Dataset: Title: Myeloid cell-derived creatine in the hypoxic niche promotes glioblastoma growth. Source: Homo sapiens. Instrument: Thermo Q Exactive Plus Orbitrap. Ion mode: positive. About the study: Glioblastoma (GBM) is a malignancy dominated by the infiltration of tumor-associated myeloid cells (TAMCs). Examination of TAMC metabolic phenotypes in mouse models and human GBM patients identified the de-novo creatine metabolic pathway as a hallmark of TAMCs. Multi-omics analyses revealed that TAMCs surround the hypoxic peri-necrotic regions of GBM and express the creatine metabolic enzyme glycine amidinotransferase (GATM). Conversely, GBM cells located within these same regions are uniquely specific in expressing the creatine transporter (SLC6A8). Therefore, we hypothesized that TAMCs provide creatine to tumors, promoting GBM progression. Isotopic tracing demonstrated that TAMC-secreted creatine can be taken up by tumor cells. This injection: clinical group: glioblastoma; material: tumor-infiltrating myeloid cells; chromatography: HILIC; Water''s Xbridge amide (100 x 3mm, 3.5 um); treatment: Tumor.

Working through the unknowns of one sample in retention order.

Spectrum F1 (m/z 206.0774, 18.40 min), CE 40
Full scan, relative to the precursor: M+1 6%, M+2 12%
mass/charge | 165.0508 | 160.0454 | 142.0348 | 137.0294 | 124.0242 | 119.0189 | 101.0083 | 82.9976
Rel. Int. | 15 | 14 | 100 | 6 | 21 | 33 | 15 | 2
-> Likely magnesium adduct ion: MgC8H12N3O2+. Confidence 0.76.

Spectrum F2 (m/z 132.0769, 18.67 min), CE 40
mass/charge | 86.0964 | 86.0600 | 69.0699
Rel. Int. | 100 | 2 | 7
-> Composition C4H10N3O2+; not identified further. This scan alone may not settle the call. Some main peaks are unassigned, so the spectrum may be mixed. The spectrum may be mixed.

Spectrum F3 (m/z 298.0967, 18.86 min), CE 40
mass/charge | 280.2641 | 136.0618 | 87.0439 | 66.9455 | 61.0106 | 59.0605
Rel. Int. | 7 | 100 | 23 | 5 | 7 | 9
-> Likely 5'-methylthioadenosine, CSCC1OC(n2cnc3c(N)ncnc32)C(O)C1O or a close isomer (C11H15N5O3S, [M+H]+). Confidence 0.76.
Structure candidates for C11H15N5O3S [M+H]+, most likely first: 5'-methylthioadenosine, CSCC1OC(n2cnc3c(N)ncnc32)C(O)C1O: 22% | something else: 78%
Assigned peaks: 136.0618: C5H6N5+ | 87.0439: C4H7O2+ | 61.0106: C2H5S+ | 59.0605: C2H7N2+

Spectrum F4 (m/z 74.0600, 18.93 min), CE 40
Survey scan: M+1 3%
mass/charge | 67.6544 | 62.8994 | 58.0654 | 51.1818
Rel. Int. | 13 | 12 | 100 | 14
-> Composition C3H8NO+; not identified further.

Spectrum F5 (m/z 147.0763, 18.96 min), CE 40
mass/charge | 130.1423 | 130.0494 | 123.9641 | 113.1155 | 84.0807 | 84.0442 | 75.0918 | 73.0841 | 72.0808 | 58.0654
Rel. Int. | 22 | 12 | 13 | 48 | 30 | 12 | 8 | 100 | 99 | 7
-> Composition C5H11N2O3+; not identified further. Some main peaks are unassigned, so the spectrum may be mixed. The spectrum may be mixed.
